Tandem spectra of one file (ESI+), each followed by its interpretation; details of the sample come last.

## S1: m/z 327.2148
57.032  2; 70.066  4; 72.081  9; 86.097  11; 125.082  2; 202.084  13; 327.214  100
Fragments with one fitting formula: 125.082 C5H9N4+, 86.097 C5H12N+, 72.081 C4H10N+, 70.066 C4H8N+. Commonly read as 86.097 (leucine or isoleucine immonium), 70.066 (proline immonium), though other structures fit. Elutes at 226 s.

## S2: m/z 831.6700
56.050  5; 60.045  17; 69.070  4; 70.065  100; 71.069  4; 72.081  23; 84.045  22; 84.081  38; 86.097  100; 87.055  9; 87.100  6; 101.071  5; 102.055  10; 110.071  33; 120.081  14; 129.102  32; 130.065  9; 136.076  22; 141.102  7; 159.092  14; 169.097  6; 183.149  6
Fragments with one fitting formula: 169.097 C8H13N2O2+, 159.092 C10H11N2+, 141.102 C7H13N2O+, 136.076 C8H10NO+, 130.065 C9H8N+, 129.102 C6H13N2O+, 120.081 C8H10N+, 110.071 C5H8N3+, 102.055 C4H8NO2+, 87.055 C3H7N2O+, 86.097 C5H12N+, 84.081 C5H10N+, 84.045 C4H6NO+, 72.081 C4H10N+, 70.065 C4H8N+, 60.045 C2H6NO+, 56.050 C3H6N+. Commonly read as 136.076 (tyrosine immonium), 110.071 (histidine immonium), 86.097 (leucine or isoleucine immonium), though other structures fit. Elutes at 262 s.

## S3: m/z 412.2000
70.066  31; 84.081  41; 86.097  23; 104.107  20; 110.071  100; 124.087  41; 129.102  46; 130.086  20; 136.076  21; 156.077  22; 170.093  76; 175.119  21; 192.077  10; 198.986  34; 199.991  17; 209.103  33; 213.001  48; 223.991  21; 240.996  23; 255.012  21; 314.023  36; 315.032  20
Fragments with one fitting formula: 170.093 C7H12N3O2+, 156.077 C6H10N3O2+, 136.076 C8H10NO+, 130.086 C6H12NO2+, 129.102 C6H13N2O+, 124.087 C6H10N3+, 110.071 C5H8N3+, 104.107 C5H14NO+, 86.097 C5H12N+, 84.081 C5H10N+, 70.066 C4H8N+. Commonly read as 136.076 (tyrosine immonium), 110.071 (histidine immonium), 104.107 (choline), though other structures fit. Elutes at 18 s.

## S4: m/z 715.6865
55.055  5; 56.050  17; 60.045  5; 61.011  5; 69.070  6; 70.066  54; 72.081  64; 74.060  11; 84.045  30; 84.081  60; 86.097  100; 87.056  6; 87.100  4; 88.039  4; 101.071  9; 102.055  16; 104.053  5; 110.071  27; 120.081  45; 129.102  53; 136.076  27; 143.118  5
Tentative formulas, best first: C50H87N2+ (score 0.40, explains 52%). Fragments with one fitting formula: 143.118 C7H15N2O+, 136.076 C8H10NO+, 129.102 C6H13N2O+, 120.081 C8H10N+, 110.071 C5H8N3+, 102.055 C4H8NO2+, 101.071 C4H9N2O+, 87.056 C3H7N2O+, 86.097 C5H12N+, 84.081 C5H10N+, 84.045 C4H6NO+, 74.060 C3H8NO+, 72.081 C4H10N+, 70.066 C4H8N+, 69.070 C5H9+, 56.050 C3H6N+, 55.055 C4H7+. Commonly read as 136.076 (tyrosine immonium), 120.081 (phenylalanine immonium), 110.071 (histidine immonium), though other structures fit. Elutes at 289 s.

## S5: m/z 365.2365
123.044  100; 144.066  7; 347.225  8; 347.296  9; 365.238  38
Fragments with one fitting formula: 144.066 C6H10NO3+, 123.044 C7H7O2+. Elutes at 426 s.

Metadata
Species: Mus musculus
Instrument: Q Exactive
Study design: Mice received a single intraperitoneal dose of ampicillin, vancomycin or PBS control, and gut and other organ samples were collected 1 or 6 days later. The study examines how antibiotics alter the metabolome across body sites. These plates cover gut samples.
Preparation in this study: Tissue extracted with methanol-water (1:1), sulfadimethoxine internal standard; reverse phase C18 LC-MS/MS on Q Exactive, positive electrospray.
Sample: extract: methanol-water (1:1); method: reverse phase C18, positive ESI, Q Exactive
Study: ABX 3D Mouse Plates 1-16
Tags: 3DMouse
